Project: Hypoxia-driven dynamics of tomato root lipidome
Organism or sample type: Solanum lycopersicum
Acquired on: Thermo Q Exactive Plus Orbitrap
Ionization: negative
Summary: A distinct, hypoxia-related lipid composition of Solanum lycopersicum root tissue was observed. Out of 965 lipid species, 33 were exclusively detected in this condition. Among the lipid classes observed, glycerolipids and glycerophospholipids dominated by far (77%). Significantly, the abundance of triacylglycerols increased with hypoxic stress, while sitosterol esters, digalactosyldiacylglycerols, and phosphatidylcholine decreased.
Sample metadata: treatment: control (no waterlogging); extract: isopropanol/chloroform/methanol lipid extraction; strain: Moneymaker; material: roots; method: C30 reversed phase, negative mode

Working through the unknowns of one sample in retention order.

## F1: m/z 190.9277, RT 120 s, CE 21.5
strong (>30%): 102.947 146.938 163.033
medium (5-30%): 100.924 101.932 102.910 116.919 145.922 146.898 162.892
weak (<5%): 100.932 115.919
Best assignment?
Reads as inorganic or metal-containing ion. The spectrum may be mixed.

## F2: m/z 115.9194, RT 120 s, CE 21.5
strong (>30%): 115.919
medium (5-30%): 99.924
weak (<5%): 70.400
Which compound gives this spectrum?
Reads as inorganic or metal-containing ion. A better scan would help confirm this.

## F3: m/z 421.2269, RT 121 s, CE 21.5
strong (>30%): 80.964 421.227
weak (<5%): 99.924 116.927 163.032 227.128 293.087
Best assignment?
Composition C20H37O7S-; not identified further. A better scan would help confirm this.

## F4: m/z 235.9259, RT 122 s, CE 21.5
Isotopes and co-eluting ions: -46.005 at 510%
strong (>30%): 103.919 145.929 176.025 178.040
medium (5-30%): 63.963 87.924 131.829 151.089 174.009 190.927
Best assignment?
Reads as inorganic or metal-containing ion.

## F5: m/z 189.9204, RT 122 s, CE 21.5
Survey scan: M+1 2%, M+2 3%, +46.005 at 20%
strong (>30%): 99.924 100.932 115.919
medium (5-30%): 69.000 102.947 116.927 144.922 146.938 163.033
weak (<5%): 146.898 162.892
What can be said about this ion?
Reads as inorganic or metal-containing ion.

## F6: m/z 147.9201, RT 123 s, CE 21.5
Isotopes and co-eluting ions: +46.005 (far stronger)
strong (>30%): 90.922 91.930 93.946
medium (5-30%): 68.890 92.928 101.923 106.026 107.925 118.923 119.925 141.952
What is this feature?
Reads as inorganic or metal-containing ion.

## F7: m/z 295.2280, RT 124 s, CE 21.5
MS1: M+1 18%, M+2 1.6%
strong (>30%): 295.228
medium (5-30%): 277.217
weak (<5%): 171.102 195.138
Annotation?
C18H31O3-; most likely C18H32O3 as [M-H]-. No structure assigned.
Peaks:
171.102: C9H15O3-
195.138: C12H19O2-
277.217: C18H29O2- (loss of H2O)
295.228: precursor

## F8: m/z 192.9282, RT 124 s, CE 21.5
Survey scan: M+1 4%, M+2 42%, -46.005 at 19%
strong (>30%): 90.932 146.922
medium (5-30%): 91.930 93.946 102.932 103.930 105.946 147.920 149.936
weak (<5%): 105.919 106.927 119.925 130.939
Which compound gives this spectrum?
Reads as inorganic or metal-containing ion.

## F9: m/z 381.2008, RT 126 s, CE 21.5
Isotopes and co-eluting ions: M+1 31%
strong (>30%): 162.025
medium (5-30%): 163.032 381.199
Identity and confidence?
Tentative composition C23H29N2OS-.
Peaks:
162.025: C8H6N2S-•
381.199: precursor
Candidates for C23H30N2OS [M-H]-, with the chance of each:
Cc1ccc2nc(SCc3cc(C(C)(C)C)c(O)c(C(C)(C)C)c3)[nH]c2c1 (in silico) (15%)
something else (85%)

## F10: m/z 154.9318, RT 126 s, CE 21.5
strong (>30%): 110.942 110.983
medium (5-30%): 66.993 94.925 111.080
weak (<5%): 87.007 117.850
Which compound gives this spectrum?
Reads as inorganic or metal-containing ion.

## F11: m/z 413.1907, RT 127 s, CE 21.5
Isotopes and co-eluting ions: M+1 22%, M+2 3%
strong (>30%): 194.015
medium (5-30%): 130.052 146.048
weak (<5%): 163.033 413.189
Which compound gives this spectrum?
C23H29N2O3S-; most likely C23H30N2O3S as [M-H]-. No structure assigned.
Peaks:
163.033: C8H7N2S-
194.015: C8H6N2O2S-•
413.189: precursor
Candidates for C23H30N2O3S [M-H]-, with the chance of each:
Cc1ccc2nc(S(=O)(=O)Cc3cc(C(C)(C)C)c(O)c(C(C)(C)C)c3)[nH]c2c1 (in silico) (15%)
something else (85%)

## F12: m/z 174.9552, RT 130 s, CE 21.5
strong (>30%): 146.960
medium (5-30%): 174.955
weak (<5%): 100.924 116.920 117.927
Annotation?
Reads as inorganic or metal-containing ion.

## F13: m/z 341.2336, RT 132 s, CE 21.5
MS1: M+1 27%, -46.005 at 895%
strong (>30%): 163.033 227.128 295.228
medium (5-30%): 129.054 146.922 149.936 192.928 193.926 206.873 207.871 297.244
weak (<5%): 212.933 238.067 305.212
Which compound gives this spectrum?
Composition C19H33O5-; not identified further.

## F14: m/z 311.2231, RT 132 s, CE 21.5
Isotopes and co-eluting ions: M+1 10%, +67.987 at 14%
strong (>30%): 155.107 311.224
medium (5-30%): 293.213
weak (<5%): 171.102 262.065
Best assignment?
Tentative composition C18H31O4-.

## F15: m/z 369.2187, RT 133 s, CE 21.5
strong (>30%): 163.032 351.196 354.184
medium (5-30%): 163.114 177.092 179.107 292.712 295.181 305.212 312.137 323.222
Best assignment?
Tentative composition C22H29N2O3-. A better scan would help confirm this. The spectrum may be mixed.

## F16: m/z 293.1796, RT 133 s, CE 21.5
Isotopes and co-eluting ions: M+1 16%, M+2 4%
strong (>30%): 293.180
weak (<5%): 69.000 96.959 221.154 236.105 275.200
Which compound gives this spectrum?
Composition C14H29O4S-; not identified further.

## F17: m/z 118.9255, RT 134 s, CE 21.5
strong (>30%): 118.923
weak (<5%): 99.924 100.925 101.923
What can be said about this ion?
Reads as inorganic or metal-containing ion.

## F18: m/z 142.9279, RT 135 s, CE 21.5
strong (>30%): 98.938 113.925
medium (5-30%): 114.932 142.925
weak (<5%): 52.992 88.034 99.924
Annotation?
Reads as inorganic or metal-containing ion.

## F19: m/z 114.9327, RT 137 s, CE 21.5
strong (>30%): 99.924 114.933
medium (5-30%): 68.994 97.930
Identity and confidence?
Reads as inorganic or metal-containing ion. A better scan would help confirm this.

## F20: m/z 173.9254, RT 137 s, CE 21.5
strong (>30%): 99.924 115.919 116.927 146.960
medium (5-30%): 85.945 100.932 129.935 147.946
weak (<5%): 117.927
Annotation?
Reads as inorganic or metal-containing ion.

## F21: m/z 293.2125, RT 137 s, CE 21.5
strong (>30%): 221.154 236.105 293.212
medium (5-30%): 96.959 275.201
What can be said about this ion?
Composition C18H29O3-; not identified further. A better scan would help confirm this. The spectrum may be mixed.

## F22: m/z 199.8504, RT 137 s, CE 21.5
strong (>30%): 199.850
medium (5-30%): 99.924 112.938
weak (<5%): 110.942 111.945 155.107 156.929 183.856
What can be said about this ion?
Reads as inorganic or metal-containing ion.

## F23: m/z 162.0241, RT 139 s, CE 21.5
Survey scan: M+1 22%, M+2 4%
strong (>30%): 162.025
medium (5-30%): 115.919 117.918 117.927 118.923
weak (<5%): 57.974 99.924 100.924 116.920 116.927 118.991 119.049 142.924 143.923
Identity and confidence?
Reads as inorganic or metal-containing ion.

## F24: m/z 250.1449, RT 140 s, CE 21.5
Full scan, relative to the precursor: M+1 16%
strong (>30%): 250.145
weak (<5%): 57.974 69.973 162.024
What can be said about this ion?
Reads as inorganic or metal-containing ion. A better scan would help confirm this.

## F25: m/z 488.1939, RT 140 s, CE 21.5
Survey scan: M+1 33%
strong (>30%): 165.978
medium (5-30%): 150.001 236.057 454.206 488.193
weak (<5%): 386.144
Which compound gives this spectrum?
C26H34NO4S2-; most likely C26H35NO4S2 as [M-H]-. No structure assigned.
Peaks:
150.001: C7H4NOS-
165.978: C7H4NS2-
236.057: C12H14NS2-
454.206: C26H32NO4S- (loss of H2S)
488.193: precursor

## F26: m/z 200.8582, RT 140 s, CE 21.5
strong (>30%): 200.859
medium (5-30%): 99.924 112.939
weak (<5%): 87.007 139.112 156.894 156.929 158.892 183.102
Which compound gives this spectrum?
Reads as inorganic or metal-containing ion. The spectrum may be mixed.

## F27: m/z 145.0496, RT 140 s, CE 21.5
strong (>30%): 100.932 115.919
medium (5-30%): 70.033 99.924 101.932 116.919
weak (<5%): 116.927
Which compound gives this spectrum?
Reads as inorganic or metal-containing ion. The spectrum may be mixed.

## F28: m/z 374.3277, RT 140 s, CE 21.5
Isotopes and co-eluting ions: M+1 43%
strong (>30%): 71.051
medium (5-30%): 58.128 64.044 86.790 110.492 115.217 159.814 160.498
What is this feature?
Tentative composition C21H44NO4-. Some main peaks are unassigned, so the spectrum may be mixed.

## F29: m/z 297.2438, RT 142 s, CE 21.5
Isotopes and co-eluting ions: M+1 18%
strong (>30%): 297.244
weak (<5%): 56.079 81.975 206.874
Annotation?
Composition C18H33O3-; not identified further.
